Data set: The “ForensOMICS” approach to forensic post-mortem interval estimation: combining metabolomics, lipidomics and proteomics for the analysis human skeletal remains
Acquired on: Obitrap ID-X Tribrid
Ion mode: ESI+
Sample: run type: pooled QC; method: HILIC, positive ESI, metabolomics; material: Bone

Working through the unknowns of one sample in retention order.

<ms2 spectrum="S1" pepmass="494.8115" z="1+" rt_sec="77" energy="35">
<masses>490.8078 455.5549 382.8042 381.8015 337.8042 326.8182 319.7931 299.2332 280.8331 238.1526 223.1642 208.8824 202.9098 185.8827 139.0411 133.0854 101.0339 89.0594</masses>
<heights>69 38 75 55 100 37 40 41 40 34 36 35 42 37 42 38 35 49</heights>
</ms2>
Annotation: Reads as inorganic or metal-containing ion. Confidence 0.65.

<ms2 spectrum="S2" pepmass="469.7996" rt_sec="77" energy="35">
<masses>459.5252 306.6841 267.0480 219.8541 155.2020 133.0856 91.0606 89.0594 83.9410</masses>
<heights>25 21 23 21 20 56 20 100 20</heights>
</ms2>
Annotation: Unknown. The spectrum may be mixed.

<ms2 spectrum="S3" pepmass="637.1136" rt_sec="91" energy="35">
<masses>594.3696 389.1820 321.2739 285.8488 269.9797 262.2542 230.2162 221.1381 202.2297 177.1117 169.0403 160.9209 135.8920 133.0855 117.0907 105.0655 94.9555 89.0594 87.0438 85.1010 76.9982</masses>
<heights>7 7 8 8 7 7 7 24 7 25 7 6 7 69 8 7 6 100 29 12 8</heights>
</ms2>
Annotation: No confident match or formula. The spectrum may be mixed.

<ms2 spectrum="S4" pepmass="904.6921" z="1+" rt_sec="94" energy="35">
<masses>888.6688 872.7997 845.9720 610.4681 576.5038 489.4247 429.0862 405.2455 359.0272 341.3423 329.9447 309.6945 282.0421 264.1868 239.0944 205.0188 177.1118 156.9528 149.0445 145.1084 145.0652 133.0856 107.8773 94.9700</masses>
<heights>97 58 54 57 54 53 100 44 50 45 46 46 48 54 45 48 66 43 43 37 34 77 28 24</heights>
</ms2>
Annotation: No annotation.

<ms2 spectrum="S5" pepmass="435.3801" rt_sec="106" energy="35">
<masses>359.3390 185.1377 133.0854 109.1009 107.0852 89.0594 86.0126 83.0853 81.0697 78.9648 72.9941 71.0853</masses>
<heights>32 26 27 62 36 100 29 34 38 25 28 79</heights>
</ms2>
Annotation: Unassigned. The spectrum may be mixed.

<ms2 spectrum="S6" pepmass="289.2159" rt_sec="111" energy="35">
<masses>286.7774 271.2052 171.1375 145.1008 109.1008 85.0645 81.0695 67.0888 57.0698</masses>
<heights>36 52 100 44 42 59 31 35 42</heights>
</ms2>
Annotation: [M+H]+ of C19H28O2, probably Dehydroepiandrosterone, CC12CCC3C(CC=C4CC(O)CCC43C)C1CCC2=O. Confidence 0.71.
Fragment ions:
57.0698 C4H9+
81.0695 C6H9+
85.0645 C5H9O+
109.1008 C8H13+ (loss of C11H16O2)
145.1008 C11H13+ (loss of C8H16O2)
171.1375 C10H19O2+ (loss of C9H10)
271.2052 C19H27O+ (loss of H2O)
Candidates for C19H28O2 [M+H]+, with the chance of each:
0.71 Dehydroepiandrosterone, CC12CCC3C(CC=C4CC(O)CCC43C)C1CCC2=O
0.29 something else

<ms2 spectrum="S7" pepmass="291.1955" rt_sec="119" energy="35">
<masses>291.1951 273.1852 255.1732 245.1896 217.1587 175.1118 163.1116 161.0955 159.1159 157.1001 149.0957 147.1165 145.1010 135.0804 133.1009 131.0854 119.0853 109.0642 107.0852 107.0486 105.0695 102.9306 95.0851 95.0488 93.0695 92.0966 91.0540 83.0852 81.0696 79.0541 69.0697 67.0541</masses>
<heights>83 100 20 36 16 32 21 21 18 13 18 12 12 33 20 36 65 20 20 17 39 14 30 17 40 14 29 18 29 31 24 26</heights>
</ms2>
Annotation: Composition C18H27O3+; not identified further. Confidence 1.00.
Fragment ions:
67.0541 C5H7+
69.0697 C5H9+
79.0541 C6H7+
81.0696 C6H9+
83.0852 C6H11+
91.0540 C7H7+
93.0695 C7H9+ (loss of C11H18O3)
95.0488 C6H7O+ (loss of C12H20O2)
95.0851 C7H11+ (loss of C11H16O3)
105.0695 C8H9+ (loss of C10H18O3)
107.0486 C7H7O+ (loss of C11H20O2)
107.0852 C8H11+ (loss of C10H16O3)
109.0642 C7H9O+ (loss of C11H18O2)
119.0853 C9H11+ (loss of C9H16O3)
131.0854 C10H11+ (loss of C8H16O3)
133.1009 C10H13+ (loss of C8H14O3)
135.0804 C9H11O+ (loss of C9H16O2)
145.1010 C11H13+ (loss of C7H14O3)
147.1165 C11H15+ (loss of C7H12O3)
149.0957 C10H13O+ (loss of C8H14O2)
157.1001 C12H13+ (loss of C6H14O3)
159.1159 C12H15+ (loss of C6H12O3)
161.0955 C11H13O+ (loss of C7H14O2)
163.1116 C11H15O+ (loss of C7H12O2)
175.1118 C12H15O+ (loss of C6H12O2)
217.1587 C15H21O+ (loss of C3H6O2)
245.1896 C17H25O+ (loss of CH2O2)
255.1732 C18H23O+ (loss of 2 H2O)
291.1951 C18H27O3+ precursor

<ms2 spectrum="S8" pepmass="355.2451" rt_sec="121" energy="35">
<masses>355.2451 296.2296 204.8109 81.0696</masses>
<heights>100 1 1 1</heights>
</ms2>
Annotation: Composition C18H36NaO5+; not identified further. This ion alone may not settle the call.
